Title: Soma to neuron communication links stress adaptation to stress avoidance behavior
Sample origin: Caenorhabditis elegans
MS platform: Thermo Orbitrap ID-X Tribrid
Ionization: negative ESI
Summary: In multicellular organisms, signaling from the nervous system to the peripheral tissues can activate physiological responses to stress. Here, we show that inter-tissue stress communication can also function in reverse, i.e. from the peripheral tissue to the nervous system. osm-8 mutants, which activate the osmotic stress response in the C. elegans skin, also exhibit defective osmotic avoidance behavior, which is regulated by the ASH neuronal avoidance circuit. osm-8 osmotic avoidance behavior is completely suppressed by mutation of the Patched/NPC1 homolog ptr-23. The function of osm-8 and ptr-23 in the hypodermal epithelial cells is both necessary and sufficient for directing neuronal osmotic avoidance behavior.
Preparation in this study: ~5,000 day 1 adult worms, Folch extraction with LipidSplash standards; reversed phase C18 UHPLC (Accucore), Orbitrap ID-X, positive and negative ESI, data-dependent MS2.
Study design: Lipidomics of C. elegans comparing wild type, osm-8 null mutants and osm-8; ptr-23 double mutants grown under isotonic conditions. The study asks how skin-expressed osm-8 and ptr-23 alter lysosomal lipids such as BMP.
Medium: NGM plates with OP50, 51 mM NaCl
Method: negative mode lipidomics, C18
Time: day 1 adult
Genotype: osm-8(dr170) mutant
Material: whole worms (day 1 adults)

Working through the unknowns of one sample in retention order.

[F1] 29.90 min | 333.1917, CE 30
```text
57.0345|33 C3H5O-
59.0139|100 C2H3O2-
87.0088|43 C3H3O3-
95.0505|31 C6H7O-
113.0610|44 C6H9O2-
277.6981|29
333.1958|30 C16H29O7- (precursor)
```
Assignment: The ion is C16H29O7-. A better scan would help confirm this. The spectrum may be mixed.

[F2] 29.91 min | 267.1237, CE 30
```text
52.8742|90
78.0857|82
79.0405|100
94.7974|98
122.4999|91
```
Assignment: Tentative composition C14H19O5-. This ion alone may not settle the call. The spectrum may be mixed.

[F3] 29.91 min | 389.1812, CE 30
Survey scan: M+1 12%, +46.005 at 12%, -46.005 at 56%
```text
55.0092|16
59.0137|100 C2H3O2-
77.0991|16
87.0085|21 C3H3O3-
289.7566|16
295.1483|15
```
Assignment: The ion is C18H29O9-. A better scan would help confirm this.

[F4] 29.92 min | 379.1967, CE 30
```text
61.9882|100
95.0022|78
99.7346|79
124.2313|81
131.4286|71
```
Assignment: Tentative composition C17H31O9-. This ion alone may not settle the call. Some main peaks are unassigned, so the spectrum may be mixed. The spectrum may be mixed.

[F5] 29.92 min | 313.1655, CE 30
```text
56.2574|20
59.0137|100 C2H3O2-
111.7946|22
226.1198|23
262.4641|23
```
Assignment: The ion is C16H25O6-. A better scan would help confirm this. The spectrum may be mixed.

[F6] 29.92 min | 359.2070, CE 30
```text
59.0138|100 C2H3O2-
129.0552|18 C6H9O3-
158.7974|18
217.0020|22
228.8782|18
251.2902|20
356.4211|18
```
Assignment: Tentative composition C18H31O7-. The spectrum may be mixed.

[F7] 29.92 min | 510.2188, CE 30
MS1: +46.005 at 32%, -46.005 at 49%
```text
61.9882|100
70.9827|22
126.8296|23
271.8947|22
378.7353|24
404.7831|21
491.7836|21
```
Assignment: Candidate ion formulas, none certain: C21H36NO13- (score 0.17, explains 26%).

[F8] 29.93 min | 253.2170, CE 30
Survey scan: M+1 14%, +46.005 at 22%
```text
110.0379|11
191.1796|11 C14H23- (C2H6O2 lost)
209.1555|38 C13H21O2- (C3H8 lost)
253.2166|100 C16H29O2- (precursor)
```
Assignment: C16H29O2-; most likely C16H30O2 as [M-H]-. No structure assigned.

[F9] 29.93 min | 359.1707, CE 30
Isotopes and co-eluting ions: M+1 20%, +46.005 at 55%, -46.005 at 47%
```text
59.0137|100 C2H3O2-
94.9693|15
264.0957|16
273.7826|16
283.0968|15
299.1532|16
```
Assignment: Tentative composition C17H27O8-.

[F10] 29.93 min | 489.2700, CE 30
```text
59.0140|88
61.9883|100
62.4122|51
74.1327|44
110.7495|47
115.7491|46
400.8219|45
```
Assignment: Tentative composition C24H41O10-. This ion alone may not settle the call. Some main peaks are unassigned, so the spectrum may be mixed. The spectrum may be mixed.

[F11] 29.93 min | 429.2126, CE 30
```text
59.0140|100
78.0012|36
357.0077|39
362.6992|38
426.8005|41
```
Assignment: Tentative composition C21H33O9-. A better scan would help confirm this. Some main peaks are unassigned, so the spectrum may be mixed. The spectrum may be mixed.

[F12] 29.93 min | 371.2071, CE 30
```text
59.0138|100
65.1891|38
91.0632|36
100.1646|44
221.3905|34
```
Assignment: The ion is C19H31O7-. A better scan would help confirm this. Some main peaks are unassigned, so the spectrum may be mixed. The spectrum may be mixed.

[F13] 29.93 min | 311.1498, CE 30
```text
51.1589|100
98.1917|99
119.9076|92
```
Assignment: Tentative composition C16H23O6-. This ion alone may not settle the call. The spectrum may be mixed.

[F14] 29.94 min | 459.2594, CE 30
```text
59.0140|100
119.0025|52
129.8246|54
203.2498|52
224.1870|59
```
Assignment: Tentative composition C23H39O9-. A better scan would help confirm this. Some main peaks are unassigned, so the spectrum may be mixed. The spectrum may be mixed.

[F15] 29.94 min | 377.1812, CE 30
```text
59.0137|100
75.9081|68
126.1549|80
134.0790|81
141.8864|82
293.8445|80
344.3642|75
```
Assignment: The ion is C17H29O9-. A better scan would help confirm this. Some main peaks are unassigned, so the spectrum may be mixed. The spectrum may be mixed.

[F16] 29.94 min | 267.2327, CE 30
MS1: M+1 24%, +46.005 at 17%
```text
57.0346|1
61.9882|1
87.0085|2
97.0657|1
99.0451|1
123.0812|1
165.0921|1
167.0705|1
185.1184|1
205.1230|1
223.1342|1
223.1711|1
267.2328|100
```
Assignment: The ion is C17H31O2-.

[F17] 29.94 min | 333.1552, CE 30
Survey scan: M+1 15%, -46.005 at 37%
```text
57.0345|32 C3H5O-
59.0139|100 C2H3O2-
59.0588|29
87.0089|29 C3H3O3-
333.1504|46
```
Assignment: Tentative composition C15H25O8-.

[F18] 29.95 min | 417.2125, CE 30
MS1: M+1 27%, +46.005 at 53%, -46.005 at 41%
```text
59.0139|100 C2H3O2-
87.0083|31 C3H3O3-
186.8321|31
222.9519|27
287.0369|27
```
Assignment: The ion is C20H33O9-. A better scan would help confirm this.

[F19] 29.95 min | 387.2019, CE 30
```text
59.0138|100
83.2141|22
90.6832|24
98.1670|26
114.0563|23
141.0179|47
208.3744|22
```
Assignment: Tentative composition C19H31O8-. The spectrum may be mixed.

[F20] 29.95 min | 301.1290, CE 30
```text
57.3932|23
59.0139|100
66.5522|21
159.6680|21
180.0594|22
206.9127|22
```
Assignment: Tentative composition C14H21O7-. The spectrum may be mixed.

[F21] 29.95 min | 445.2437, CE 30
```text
59.0139|100 C2H3O2-
188.8341|29
247.1477|30
262.8346|25
445.2440|28 C22H37O9- (precursor)
```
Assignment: Tentative composition C22H37O9-. A better scan would help confirm this. The spectrum may be mixed.

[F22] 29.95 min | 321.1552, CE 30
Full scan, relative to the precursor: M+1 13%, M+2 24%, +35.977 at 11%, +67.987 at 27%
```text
59.0138|100 C2H3O2-
61.9885|35
97.0660|39 C6H9O-
97.2976|27
126.5828|36
```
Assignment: Tentative composition C14H25O8-. A better scan would help confirm this.

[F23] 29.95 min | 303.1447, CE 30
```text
59.0138|100 C2H3O2-
87.0086|62 C3H3O3-
105.8976|28
196.2516|26
204.0345|23
```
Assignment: Tentative composition C14H23O7-. The spectrum may be mixed.

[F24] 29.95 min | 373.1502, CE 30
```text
59.0139|100 C2H3O2-
87.0087|37 C3H3O3-
99.0460|30 C5H7O2-
359.9730|30
```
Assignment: Tentative composition C17H25O9-. The spectrum may be mixed.

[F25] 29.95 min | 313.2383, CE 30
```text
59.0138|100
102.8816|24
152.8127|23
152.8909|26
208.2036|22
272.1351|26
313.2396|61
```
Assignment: Tentative composition C18H33O4-. A better scan would help confirm this. The spectrum may be mixed.
